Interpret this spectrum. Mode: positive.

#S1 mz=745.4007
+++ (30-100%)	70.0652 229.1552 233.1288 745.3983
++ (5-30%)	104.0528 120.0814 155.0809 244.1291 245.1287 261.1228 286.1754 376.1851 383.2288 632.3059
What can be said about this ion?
Low-mass fragments fit 70.0652 C4H8N+. Possible markers: 70.0652 (proline immonium). Eluted at 6.6 min.

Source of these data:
Organism or sample type: Burkholderia
Acquired on: impact
Preparation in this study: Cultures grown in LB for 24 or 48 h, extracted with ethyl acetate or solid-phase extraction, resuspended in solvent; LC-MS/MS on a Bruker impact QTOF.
Run details: extract: solid-phase extraction; medium: LB; time: 48 h; strain: Burkholderia multivorans CF-2
Project: Burkholderia trimethoprim LB
Tags: Burkholderia, Trimethoprim
